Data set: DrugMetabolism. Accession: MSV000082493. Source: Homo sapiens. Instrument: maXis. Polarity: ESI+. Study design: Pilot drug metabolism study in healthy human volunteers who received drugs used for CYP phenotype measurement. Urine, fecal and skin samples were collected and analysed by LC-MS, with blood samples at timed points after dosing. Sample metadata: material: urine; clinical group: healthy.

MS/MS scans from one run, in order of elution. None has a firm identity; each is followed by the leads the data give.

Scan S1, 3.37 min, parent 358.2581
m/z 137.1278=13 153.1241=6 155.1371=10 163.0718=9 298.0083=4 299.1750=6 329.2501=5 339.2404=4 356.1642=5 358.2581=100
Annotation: Tentative composition C19H36NO5+. A better scan would help confirm this.

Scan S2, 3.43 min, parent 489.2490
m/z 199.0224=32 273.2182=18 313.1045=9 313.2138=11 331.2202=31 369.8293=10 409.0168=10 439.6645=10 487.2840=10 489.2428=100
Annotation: Tentative composition C25H38NaO8+. A better scan would help confirm this.

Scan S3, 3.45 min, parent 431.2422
m/z 159.1117=5 173.1271=8 173.1483=3 185.1307=3 [C14H17+] 255.2115=61 [C19H27+] 256.2152=12 257.2095=3 [C15H29O3+] 365.0554=3 384.8174=3 431.2434=100 [C25H35O6+ precursor]
Annotation: Tentative composition C25H35O6+. Estimated probability 0.54.

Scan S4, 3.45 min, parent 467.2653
m/z 101.0548=10 141.0092=11 215.1756=11 255.2108=100 [C19H27+] 256.2131=31 273.2209=83 [C19H29O+] 278.0466=10 291.2323=13 [C19H31O2+] 400.0082=11 415.9656=10
Annotation: [M+H]+ of C25H38O8; a weak lead is Androsterone glucuronide, CC12CCC3C(CCC4CC(OC5OC(C(=O)O)C(O)C(O)C5O)CCC43C)C1CCC2=O or something close to it. Estimated probability 0.58.
Candidates for C25H38O8 [M+H]+, with the chance of each: Androsterone glucuronide, CC12CCC3C(CCC4CC(OC5OC(C(=O)O)C(O)C(O)C5O)CCC43C)C1CCC2=O 0.38; something else 0.62

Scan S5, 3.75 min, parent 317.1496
m/z 105.0309=18 149.0559=100 [C4H9N2O4+] 150.0582=22 151.0677=19 162.0209=8 180.1008=50 [C10H14NO2+] 181.1014=7 234.9094=7 292.9068=8 304.1780=19
Annotation: Likely formula C17H20N2O4 ([M+H]+, ion C17H21N2O4+). A better scan would help confirm this. Estimated probability 0.76.

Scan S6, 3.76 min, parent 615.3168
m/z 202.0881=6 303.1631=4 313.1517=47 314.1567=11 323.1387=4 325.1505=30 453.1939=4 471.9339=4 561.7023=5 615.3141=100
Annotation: Tentative composition C33H44N4NaO6+. Estimated probability 0.66.
Candidates for C33H44N4O6 [M+Na]+, with the chance of each: Urobilinogen, CCC1=C(C)C(Cc2[nH]c(Cc3[nH]c(CC4NC(=O)C(C)=C4CC)c(C)c3CCC(=O)O)c(CCC(=O)O)c2C)NC1=O 0.47; something else 0.53

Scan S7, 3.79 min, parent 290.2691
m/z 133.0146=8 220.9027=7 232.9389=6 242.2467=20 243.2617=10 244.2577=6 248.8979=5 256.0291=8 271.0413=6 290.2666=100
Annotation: Tentative composition C16H36NO3+. A better scan would help confirm this.

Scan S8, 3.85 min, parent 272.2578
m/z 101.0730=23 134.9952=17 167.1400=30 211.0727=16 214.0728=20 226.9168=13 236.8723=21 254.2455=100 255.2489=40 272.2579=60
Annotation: Tentative composition C16H34NO2+.

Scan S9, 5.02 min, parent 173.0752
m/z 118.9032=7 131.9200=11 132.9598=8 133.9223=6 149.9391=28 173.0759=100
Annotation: Reads as inorganic or metal-containing ion. A better scan would help confirm this. Estimated probability 0.78.

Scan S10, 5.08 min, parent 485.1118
m/z 111.1177=3 [C8H15+] 227.0616=2 229.0878=2 337.1036=2 355.0591=2 445.2871=2 462.9528=2 482.9745=2 483.2414=2 485.1131=100 [C23H21F3N2NaO3S+ precursor]
Annotation: Tentative composition C23H21F3N2NaO3S+. This ion alone may not settle the call. Estimated probability 0.81.

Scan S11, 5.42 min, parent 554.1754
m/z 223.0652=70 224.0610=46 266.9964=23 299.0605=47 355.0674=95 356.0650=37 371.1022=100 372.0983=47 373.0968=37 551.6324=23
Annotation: Reads as siloxane background ion. Estimated probability 0.95.

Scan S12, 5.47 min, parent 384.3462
m/z 85.0566=9 99.0411=9 156.1233=8 206.1707=8 234.2776=12 321.3138=9 [C22H41O+] 322.3190=18 338.3421=100 [C22H44NO+] 339.3463=47 382.4674=8
Annotation: Tentative composition C23H46NO3+. Estimated probability 0.89.

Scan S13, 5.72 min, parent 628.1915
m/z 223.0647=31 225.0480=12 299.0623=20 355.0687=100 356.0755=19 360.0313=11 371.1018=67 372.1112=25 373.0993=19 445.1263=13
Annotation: Reads as siloxane background ion. Estimated probability 0.95.

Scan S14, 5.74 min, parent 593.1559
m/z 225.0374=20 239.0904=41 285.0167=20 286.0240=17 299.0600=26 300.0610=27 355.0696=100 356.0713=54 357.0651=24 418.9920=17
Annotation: Reads as siloxane background ion. A better scan would help confirm this. Estimated probability 0.93.

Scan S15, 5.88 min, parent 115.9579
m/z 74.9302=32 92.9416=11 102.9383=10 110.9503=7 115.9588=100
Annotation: Reads as inorganic or metal-containing ion. Estimated probability 0.80.

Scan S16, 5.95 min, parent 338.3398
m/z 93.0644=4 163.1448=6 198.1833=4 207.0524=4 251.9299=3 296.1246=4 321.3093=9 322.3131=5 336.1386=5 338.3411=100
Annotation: The ion is C22H44NO+. A better scan would help confirm this.

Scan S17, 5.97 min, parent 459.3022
m/z 163.0521=7 170.1514=7 187.1071=6 235.0521=17 291.1116=44 [C16H20O3P+] 292.1196=16 347.1752=100 [C20H28O3P+] 348.1800=15 403.2403=50 [C24H36O3P+] 404.2389=13
Annotation: Likely formula C28H43O3P ([M+H]+, ion C28H44O3P+). Likely class: Benzene and substituted derivatives. Estimated probability 0.87.
Candidates for C28H43O3P [M+H]+, with the chance of each: bis(2,4-ditert-butylphenyl) hydrogen phosphite, CC(C)(C)c1ccc(OP(O)Oc2ccc(C(C)(C)C)cc2C(C)(C)C)c(C(C)(C)C)c1 0.49; bis(3,5-ditert-butylphenyl) hydrogen phosphite, CC(C)(C)c1cc(OP(O)Oc2cc(C(C)(C)C)cc(C(C)(C)C)c2)cc(C(C)(C)C)c1 0.03; bis(3,4-ditert-butylphenyl) hydrogen phosphite, CC(C)(C)c1ccc(OP(O)Oc2ccc(C(C)(C)C)c(C(C)(C)C)c2)cc1C(C)(C)C 0.03; something else 0.45

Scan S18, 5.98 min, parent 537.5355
m/z 163.0815=2 281.2965=26 [C18H37N2+] 282.2786=73 [C18H36NO+] 283.2801=26 284.2798=3 299.3023=46 [C18H39N2O+] 300.3098=13 381.7964=4 489.8078=6 537.5346=100 [C34H69N2O2+ precursor]
Annotation: [M+H]+ of C34H68N2O2; a weak lead is N-[2-(hexadecanoylamino)ethyl]hexadecanamide, CCCCCCCCCCCCCCCC(=O)NCCNC(=O)CCCCCCCCCCCCCCC or something close to it. Likely class: Fatty Acyls. Estimated probability 0.62.
Candidates for C34H68N2O2 [M+H]+, with the chance of each: N-[2-(hexadecanoylamino)ethyl]hexadecanamide, CCCCCCCCCCCCCCCC(=O)NCCNC(=O)CCCCCCCCCCCCCCC 0.62; something else 0.38

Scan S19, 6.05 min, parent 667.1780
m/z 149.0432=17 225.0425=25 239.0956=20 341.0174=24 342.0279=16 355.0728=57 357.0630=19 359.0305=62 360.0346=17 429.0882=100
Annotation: Reads as siloxane background ion. Estimated probability 0.95.

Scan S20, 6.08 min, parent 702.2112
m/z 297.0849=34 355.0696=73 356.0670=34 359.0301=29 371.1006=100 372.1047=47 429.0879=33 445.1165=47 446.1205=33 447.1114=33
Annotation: Reads as siloxane background ion. Estimated probability 0.95.

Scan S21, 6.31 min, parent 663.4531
m/z 327.0765=4 439.1937=11 495.2653=31 [C30H40O4P+] 496.2766=9 551.3297=43 [C34H48O4P+] 552.3326=17 607.3950=58 608.3884=25 609.3996=7 [C38H58O4P+] 663.4534=100 [C42H64O4P+ precursor]
Annotation: Likely Tris(2,4-di-tert-butylphenyl)phosphate, CC(C)(C)c1ccc(OP(=O)(Oc2ccc(C(C)(C)C)cc2C(C)(C)C)Oc2ccc(C(C)(C)C)cc2C(C)(C)C)c(C(C)(C)C)c1 (C42H63O4P, [M+H]+). Likely class: Organic phosphoric acids and derivatives. Estimated probability 0.85.
Candidates for C42H63O4P [M+H]+, with the chance of each: Tris(2,4-di-tert-butylphenyl)phosphate, CC(C)(C)c1ccc(OP(=O)(Oc2ccc(C(C)(C)C)cc2C(C)(C)C)Oc2ccc(C(C)(C)C)cc2C(C)(C)C)c(C(C)(C)C)c1 0.85; something else 0.15

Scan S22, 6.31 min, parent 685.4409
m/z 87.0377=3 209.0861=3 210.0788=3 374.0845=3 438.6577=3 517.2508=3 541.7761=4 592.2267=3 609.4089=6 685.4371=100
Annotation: The ion is C42H63NaO4P+. This ion alone may not settle the call.

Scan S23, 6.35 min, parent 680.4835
m/z 337.0999=11 365.1325=22 366.1434=16 495.2636=12 [C30H40O4P+] 551.3323=15 552.3301=9 607.3926=29 [C38H56O4P+] 608.3983=19 663.4515=100 [C42H64O4P+] 664.4616=39
Annotation: Tentatively Tris(2,4-di-tert-butylphenyl)phosphate, CC(C)(C)c1ccc(OP(=O)(Oc2ccc(C(C)(C)C)cc2C(C)(C)C)Oc2ccc(C(C)(C)C)cc2C(C)(C)C)c(C(C)(C)C)c1 (C42H63O4P, [M+NH4]+). Estimated probability 0.61.
Candidates for C42H63O4P [M+NH4]+, with the chance of each: Tris(2,4-di-tert-butylphenyl)phosphate, CC(C)(C)c1ccc(OP(=O)(Oc2ccc(C(C)(C)C)cc2C(C)(C)C)Oc2ccc(C(C)(C)C)cc2C(C)(C)C)c(C(C)(C)C)c1 0.61; something else 0.39

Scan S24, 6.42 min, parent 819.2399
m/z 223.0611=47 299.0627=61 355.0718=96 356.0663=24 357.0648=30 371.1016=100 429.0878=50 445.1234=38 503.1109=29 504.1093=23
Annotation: Reads as siloxane background ion. Estimated probability 0.95.

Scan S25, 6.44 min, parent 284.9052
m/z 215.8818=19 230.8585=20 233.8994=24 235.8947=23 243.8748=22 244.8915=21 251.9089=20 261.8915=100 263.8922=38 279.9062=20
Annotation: Reads as inorganic or metal-containing ion. A better scan would help confirm this. Estimated probability 0.78.

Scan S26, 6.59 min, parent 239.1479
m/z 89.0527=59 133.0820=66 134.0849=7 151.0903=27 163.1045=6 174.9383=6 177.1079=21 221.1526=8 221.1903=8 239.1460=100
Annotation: Tentative composition C10H23O6+. The call may need more than this one scan. Some main peaks are unassigned, so the spectrum may be mixed.

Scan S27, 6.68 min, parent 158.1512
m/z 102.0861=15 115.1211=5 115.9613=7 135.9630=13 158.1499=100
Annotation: Reads as inorganic or metal-containing ion. A better scan would help confirm this. Estimated probability 0.78.

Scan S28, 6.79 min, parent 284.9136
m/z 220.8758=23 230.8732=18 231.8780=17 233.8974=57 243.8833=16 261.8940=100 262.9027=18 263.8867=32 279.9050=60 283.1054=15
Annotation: Reads as inorganic or metal-containing ion. A better scan would help confirm this. Estimated probability 0.78.

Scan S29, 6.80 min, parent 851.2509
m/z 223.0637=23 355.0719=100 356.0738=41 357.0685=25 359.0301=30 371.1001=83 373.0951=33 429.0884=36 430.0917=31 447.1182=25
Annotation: Reads as siloxane background ion. Estimated probability 0.95.

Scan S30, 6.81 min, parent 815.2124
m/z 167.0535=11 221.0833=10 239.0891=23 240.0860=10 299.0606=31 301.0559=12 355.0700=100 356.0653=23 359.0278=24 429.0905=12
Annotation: Reads as siloxane background ion. Estimated probability 0.95.

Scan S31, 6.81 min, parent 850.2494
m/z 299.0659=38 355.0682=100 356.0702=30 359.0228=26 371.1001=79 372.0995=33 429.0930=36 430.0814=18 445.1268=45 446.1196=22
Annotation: Reads as siloxane background ion. A better scan would help confirm this. Estimated probability 0.93.

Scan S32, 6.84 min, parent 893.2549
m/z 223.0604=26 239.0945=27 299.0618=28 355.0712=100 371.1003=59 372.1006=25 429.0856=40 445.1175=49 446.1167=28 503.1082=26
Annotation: Reads as siloxane background ion. A better scan would help confirm this. Estimated probability 0.93.

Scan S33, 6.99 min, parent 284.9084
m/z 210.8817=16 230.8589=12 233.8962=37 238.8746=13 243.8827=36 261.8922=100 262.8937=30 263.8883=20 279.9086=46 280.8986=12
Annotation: Reads as inorganic or metal-containing ion. A better scan would help confirm this. Estimated probability 0.66.

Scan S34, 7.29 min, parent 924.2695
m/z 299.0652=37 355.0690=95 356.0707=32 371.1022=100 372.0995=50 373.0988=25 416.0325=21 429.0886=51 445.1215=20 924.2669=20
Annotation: Reads as siloxane background ion. A better scan would help confirm this. Estimated probability 0.93.
